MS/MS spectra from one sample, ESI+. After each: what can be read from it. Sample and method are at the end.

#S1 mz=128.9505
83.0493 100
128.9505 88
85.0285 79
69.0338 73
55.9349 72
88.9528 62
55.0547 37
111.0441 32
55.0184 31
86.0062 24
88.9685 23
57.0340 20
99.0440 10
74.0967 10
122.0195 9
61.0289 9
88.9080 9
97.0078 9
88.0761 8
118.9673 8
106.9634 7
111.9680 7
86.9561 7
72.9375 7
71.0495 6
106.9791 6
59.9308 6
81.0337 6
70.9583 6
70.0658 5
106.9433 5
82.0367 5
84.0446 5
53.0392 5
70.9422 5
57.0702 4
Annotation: Ion formula probably C2H3Cl2O2+. The call may need more than this one scan. Much of the strong signal is not assigned to this ion. Retention time: 333 s.

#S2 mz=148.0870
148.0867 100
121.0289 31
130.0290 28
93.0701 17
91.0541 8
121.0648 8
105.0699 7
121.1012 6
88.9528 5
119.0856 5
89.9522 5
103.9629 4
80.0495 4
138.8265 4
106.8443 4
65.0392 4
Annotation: Ion formula probably C8H10N3+. The call may need more than this one scan. Retention time: 308 s.

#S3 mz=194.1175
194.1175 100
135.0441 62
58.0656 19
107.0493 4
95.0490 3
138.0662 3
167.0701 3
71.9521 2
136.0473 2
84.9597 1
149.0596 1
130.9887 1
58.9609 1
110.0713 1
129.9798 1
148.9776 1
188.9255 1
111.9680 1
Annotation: Tentatively (4-carboxyphenyl)methyl-trimethylazanium, C[N+](C)(C)Cc1ccc(C(=O)O)cc1 (C11H16NO2, [M]+). Estimated probability 0.57. Retention time: 336 s.
Possible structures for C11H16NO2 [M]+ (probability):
  (4-carboxyphenyl)methyl-trimethylazanium, C[N+](C)(C)Cc1ccc(C(=O)O)cc1 57%
  (3-carboxyphenyl)methyl-trimethylazanium, C[N+](C)(C)Cc1cccc(C(=O)O)c1 6%
  not listed 37%
Annotated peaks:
  194.1175 precursor
  135.0441 C8H7O2+ loss of C3H9N
  107.0493 C7H7O+ loss of C4H9NO
  95.0490 C6H7O+ loss of C5H9NO
  58.0656 C3H8N+

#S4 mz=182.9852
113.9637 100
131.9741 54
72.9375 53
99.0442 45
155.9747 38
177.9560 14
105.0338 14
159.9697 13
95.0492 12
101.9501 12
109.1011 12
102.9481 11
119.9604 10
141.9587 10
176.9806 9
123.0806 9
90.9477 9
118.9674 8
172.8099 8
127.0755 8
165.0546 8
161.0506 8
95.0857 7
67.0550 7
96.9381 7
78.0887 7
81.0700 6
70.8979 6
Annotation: Likely inorganic or metal-containing ion. Estimated probability 0.65. Retention time: 306 s.

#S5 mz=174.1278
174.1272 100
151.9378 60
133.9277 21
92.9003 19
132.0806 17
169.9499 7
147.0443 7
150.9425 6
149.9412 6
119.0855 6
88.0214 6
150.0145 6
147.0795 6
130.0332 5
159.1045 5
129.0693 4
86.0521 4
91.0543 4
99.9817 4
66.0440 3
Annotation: Ion formula probably C12H16N+. Retention time: 329 s.

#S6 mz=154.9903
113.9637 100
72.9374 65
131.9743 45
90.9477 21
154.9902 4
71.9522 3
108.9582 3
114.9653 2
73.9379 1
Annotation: Likely inorganic or metal-containing ion. Estimated probability 0.80. Retention time: 314 s.

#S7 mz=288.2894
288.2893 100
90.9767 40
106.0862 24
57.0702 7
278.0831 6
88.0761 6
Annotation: The ion is C17H38NO2+. Retention time: 306 s.

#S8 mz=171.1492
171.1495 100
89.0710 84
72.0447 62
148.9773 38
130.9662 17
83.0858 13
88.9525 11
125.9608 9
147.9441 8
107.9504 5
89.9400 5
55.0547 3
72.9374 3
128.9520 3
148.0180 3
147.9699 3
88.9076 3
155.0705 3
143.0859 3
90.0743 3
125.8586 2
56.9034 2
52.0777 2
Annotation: Tentatively 3-Cyclohexyl-1,1-dimethylurea, CN(C)C(=O)NC1CCCCC1 (C9H18N2O, [M+H]+). Estimated probability 0.58. Retention time: 307 s.
Possible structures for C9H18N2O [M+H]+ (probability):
  3-Cyclohexyl-1,1-dimethylurea, CN(C)C(=O)NC1CCCCC1 58%
  not listed 42%
Annotated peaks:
  171.1495 precursor
  89.0710 C3H9N2O+ loss of C6H10
  83.0858 C6H11+ loss of C3H8N2O
  72.0447 C3H6NO+ loss of C6H13N
  55.0547 C4H7+

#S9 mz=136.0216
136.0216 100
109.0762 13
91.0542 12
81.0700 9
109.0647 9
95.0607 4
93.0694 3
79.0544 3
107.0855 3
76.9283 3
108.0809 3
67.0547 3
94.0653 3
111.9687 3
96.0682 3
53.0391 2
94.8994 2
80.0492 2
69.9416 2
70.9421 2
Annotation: Ion formula probably C7H6NS+. The call may need more than this one scan. Retention time: 323 s.

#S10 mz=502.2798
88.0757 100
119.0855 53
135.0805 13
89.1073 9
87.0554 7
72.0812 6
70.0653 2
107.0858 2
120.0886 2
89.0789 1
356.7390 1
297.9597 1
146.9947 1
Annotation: Low-mass fragments fit 135.0805 C9H11O+, 119.0855 C9H11+, 89.1073 C4H13N2+, 88.0757 C4H10NO+, 87.0554 C3H7N2O+, 72.0812 C4H10N+. Retention time: 333 s.

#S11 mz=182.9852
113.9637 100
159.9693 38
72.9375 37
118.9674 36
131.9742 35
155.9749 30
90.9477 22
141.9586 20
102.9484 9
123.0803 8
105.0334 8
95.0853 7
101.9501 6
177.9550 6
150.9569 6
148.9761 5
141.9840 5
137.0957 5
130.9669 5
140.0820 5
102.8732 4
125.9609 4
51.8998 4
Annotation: Likely inorganic or metal-containing ion. Estimated probability 0.80. Retention time: 337 s.

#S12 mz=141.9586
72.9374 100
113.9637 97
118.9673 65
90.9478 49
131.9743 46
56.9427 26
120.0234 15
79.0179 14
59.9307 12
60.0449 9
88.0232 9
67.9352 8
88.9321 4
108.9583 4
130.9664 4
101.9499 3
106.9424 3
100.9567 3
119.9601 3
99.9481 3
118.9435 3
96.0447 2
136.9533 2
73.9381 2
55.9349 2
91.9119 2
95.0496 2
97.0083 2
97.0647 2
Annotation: Likely inorganic or metal-containing ion. Estimated probability 0.80. Retention time: 335 s.

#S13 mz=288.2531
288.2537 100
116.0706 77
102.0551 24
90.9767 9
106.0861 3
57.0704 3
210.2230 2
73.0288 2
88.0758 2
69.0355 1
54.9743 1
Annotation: [M+H]+ of C16H33NO3; probably 2-(dodecylamino)-3-hydroxybutanoic acid, CCCCCCCCCCCCNC(C(=O)O)C(C)O or a near isomer. Likely class: Carboxylic acids and derivatives. Estimated probability 0.80. Retention time: 311 s.
Possible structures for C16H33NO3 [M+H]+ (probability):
  2-(dodecylamino)-3-hydroxybutanoic acid, CCCCCCCCCCCCNC(C(=O)O)C(C)O 35%
  3-[2-hydroxydodecyl(methyl)amino]propanoic acid, CCCCCCCCCCC(O)CN(C)CCC(=O)O 6%
  not listed 59%
Annotated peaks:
  288.2537 precursor
  116.0706 C5H10NO2+
  106.0861 C4H12NO2+
  102.0551 C4H8NO2+

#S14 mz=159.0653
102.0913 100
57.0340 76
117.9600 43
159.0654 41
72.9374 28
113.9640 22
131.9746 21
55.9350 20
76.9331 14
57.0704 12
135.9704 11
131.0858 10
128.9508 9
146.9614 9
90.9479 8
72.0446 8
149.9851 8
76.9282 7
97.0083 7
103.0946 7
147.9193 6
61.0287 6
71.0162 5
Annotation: Ion formula probably C7H11O4+. This scan alone may not settle the call. Retention time: 310 s.

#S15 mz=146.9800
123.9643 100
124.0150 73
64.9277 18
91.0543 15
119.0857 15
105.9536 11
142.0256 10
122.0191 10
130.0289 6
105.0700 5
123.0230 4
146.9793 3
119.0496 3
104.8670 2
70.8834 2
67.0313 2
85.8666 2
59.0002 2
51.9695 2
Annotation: No confident match or formula. Retention time: 324 s.

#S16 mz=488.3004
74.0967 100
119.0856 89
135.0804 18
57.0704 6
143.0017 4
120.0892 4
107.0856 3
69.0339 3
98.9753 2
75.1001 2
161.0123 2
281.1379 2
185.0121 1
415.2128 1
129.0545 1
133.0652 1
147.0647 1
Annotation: Low-mass fragments fit 135.0804 C9H11O+, 119.0856 C9H11+, 74.0967 C4H12N+, 57.0704 C4H9+. Retention time: 333 s.

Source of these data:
Instrument: Q Exactive
Study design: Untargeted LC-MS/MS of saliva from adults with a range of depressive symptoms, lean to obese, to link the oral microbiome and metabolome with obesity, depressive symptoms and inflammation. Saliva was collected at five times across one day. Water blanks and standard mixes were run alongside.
Run type: blank
Dataset: SEED - Saliva Dataset
Accession: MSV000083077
